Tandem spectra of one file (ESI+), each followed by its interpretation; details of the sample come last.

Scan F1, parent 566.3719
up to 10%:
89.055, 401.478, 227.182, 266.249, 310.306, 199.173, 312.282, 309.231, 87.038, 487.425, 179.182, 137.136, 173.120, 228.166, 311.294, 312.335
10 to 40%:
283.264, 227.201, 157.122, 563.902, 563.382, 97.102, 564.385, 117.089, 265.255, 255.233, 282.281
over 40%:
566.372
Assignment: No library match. No formula scored well. Low-mass fragments fit 157.122 C9H17O2+. Retention 516 s.

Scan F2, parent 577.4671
up to 10%:
557.450, 227.201 [C14H27O2+], 265.224, 133.084, 559.481, 575.483, 209.158, 389.345, 575.371, 339.225, 265.088, 349.259 [C18H37O6+], 475.947, 135.105, 343.269, 179.181, 279.223
10 to 40%:
340.328, 199.167
over 40%:
339.326 [C22H43O2+]
Assignment: Best ion formula, uncertain: C32H65O8+. (p = 0.60). Retention 518 s.

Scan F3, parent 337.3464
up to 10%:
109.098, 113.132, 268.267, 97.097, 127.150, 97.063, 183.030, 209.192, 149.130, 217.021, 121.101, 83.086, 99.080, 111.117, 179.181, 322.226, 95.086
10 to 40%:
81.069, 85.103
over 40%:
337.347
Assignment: Best ion formula, uncertain: C23H45O+. This scan alone may not settle the call. Retention 518 s.

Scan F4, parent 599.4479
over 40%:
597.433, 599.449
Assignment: Best ion formula, uncertain: C32H64NaO8+. Another ion of the same compound would help confirm this. Retention 518 s.

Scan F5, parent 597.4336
up to 10%:
117.088, 311.293 [C20H39O2+], 594.495, 339.327 [C22H43O2+], 117.054 [C5H9O3+], 81.030 [C3H6NaO+], 175.132 [C9H19O3+]
over 40%:
597.434 [precursor]
Assignment: Best ion formula, uncertain: C32H62NaO8+. Another ion of the same compound would help confirm this. (p = 0.72). Retention 519 s.

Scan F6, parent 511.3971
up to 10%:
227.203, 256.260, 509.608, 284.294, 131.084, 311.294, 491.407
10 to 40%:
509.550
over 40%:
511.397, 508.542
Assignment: Best ion formula, uncertain: C28H56NaO6+. This scan alone may not settle the call. Retention 519 s.

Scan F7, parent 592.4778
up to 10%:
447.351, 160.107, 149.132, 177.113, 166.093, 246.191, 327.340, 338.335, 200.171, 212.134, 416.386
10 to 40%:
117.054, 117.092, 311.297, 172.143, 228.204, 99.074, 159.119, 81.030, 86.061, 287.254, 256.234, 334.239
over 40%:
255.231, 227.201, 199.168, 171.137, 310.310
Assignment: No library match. No formula scored well. Low-mass fragments fit 160.107 C6H14N3O2+, 149.132 C11H17+, 117.054 C5H9O3+. Retention 521 s.

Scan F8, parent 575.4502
up to 10%:
121.104, 572.413, 334.241, 195.139 [C12H19O2+], 312.298, 573.486, 360.253, 181.122 [C11H17O2+], 443.383, 143.087, 163.145, 193.143 [C9H21O4+], 371.298, 220.125, 559.460, 109.102, 200.145, 572.452
10 to 40%:
200.171, 172.143, 575.447 [precursor], 573.424, 573.367
over 40%:
255.233 [C16H31O2+], 171.139 [C10H19O2+], 227.202, 199.169 [C12H23O2+], 256.233
Assignment: Best ion formula, uncertain: C32H63O8+. This scan alone may not settle the call. (p = 0.82). Retention 521 s.

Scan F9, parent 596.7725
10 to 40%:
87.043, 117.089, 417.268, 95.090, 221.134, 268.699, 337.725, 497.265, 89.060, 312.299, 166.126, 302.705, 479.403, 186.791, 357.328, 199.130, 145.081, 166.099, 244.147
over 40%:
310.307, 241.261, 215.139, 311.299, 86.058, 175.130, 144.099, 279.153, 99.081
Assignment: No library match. No formula scored well. Low-mass fragments fit 89.060 C4H9O2+, 87.043 C4H7O2+. Retention 523 s.

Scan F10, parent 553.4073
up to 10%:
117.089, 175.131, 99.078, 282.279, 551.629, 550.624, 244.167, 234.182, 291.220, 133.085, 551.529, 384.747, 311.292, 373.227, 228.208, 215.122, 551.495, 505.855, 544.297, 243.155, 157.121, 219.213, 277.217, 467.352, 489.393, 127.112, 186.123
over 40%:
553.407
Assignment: Best ion formula, uncertain: C30H58NaO7+. This scan alone may not settle the call. Retention 524 s.

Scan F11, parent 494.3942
up to 10%:
492.312, 436.372, 207.870, 87.043, 230.180, 314.037, 207.123, 455.313, 492.414, 291.054
10 to 40%:
435.357 [C24H52O4P+ (C2H5NO lost)], 268.180, 492.558, 267.171 [C12H28O4P+], 116.992
over 40%:
98.984 [H4O4P+]
Assignment: Best ion formula, uncertain: C26H57NO5P+. This scan alone may not settle the call. (p = 0.73). Retention 527 s.

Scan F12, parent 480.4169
up to 10%:
173.022, 437.700, 327.211, 117.087, 366.172, 268.166 [C11H27NO4P+], 327.130, 365.174, 422.229, 327.274, 437.368, 268.300 [C18H38N+], 286.182, 227.101
10 to 40%:
267.168, 116.988, 435.361 [C24H52O4P+ (C2H7N lost)]
over 40%:
98.983 [H4O4P+]
Assignment: C26H59NO4P+; most likely C26H55O4P as [M+NH4]+. No structure assigned. Likely class: Organic phosphoric acids and derivatives. This scan alone may not settle the call. (p = 0.76). Retention 530 s.
Ranked candidates for C26H55O4P [M+NH4]+: didodecyl ethyl phosphate, CCCCCCCCCCCCOP(=O)(OCC)OCCCCCCCCCCCC, p=0.26; something else, p=0.74

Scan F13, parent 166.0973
up to 10%:
84.044 [C4H6NO+ (C4H6N2 lost)], 150.069, 125.069, 79.056
over 40%:
166.098 [precursor], 124.087 [C6H10N3+ (C2H2O lost)]
Assignment: C8H12N3O+; most likely C8H11N3O as [M+H]+. No structure assigned. This scan alone may not settle the call. (p = 0.91). Retention 535 s.
Ranked candidates for C8H11N3O [M+H]+: CC(=O)Nc1cnc(C)nc1C (in silico), p=0.07; N-(2,5-dimethylpyrimidin-4-yl)acetamide, CC(=O)Nc1nc(C)ncc1C (in silico), p=0.06; N-(4,6-dimethylpyrimidin-2-yl)acetamide, CC(=O)Nc1nc(C)cc(C)n1, p=0.05; 1-(4,6-dimethyl-1,3,5-triazin-2-yl)propan-2-one, CC(=O)Cc1nc(C)nc(C)n1, p=0.05; something else, p=0.77

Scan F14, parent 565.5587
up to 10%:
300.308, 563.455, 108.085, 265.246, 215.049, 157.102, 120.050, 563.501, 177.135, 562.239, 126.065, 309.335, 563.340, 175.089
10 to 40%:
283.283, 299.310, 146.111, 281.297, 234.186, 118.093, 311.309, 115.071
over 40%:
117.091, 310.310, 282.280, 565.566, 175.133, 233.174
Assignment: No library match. No formula scored well. Low-mass fragments fit 126.065 C5H8N3O+, 117.091 C6H13O2+. Retention 535 s.

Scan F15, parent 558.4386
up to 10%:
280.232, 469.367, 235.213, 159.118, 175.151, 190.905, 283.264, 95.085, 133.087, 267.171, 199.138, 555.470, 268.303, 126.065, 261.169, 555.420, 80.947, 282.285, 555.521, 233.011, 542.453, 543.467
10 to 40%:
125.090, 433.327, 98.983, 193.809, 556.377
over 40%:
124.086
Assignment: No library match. No formula scored well. Low-mass fragments fit 126.065 C5H8N3O+, 124.086 C6H10N3+, 95.085 C7H11+. Retention 537 s.

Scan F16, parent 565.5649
up to 10%:
281.296 [C18H37N2+], 233.172, 300.302, 563.349, 291.225, 108.086, 312.319, 173.114, 99.080 [C6H11O+], 169.195 [C12H25+], 328.331, 283.234, 101.069, 149.132 [C11H17+], 204.158, 350.264, 474.270, 89.057
10 to 40%:
327.335 [C20H43N2O+], 175.134 [C12H17N+•], 117.090 [C6H13O2+], 311.318, 299.309, 309.325 [C20H41N2+], 283.283
over 40%:
565.567 [precursor], 282.278 [C18H36NO+], 310.312 [C20H40NO+]
Assignment: Best ion formula, uncertain: C36H73N2O2+. This scan alone may not settle the call. (p = 0.82). Retention 538 s.
Ranked candidates for C36H72N2O2 [M+H]+: N-[2-(hexadecanoylamino)ethyl]octadecanamide, CCCCCCCCCCCCCCCCCC(=O)NCCNC(=O)CCCCCCCCCCCCCCC, p=0.26; N-[4-(hexadecanoylamino)butyl]hexadecanamide, CCCCCCCCCCCCCCCC(=O)NCCCCNC(=O)CCCCCCCCCCCCCCC, p=0.14; something else, p=0.60

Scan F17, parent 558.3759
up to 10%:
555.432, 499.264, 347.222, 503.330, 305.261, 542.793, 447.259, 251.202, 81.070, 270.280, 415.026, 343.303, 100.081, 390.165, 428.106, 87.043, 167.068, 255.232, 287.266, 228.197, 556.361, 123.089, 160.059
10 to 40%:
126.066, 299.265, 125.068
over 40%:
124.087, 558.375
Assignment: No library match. No formula scored well. Low-mass fragments fit 126.066 C5H8N3O+, 81.070 C6H9+. Retention 543 s.

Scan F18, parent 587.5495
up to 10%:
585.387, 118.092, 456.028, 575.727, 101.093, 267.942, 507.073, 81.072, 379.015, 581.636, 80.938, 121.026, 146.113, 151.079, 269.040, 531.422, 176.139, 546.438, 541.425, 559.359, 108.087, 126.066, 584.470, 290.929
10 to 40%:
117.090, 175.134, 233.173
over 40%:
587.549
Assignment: Best ion formula, uncertain: C36H72N2NaO2+. Another ion of the same compound would help confirm this. Retention 544 s.

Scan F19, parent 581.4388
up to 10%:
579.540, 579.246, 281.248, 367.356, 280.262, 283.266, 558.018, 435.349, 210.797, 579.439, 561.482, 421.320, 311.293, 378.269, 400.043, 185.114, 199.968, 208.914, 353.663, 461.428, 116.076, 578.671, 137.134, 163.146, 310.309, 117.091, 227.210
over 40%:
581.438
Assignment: Best ion formula, uncertain: C32H62NaO7+. Another ion of the same compound would help confirm this. Retention 549 s.

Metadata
Organism: Homo sapiens
Mass spectrometer: maXis impact HD
Study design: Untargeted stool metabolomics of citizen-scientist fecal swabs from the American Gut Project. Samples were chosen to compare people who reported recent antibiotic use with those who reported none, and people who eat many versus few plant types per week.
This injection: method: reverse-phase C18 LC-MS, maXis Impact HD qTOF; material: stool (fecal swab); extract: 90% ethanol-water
Data set: American Gut Phase 1 - Metabolomics
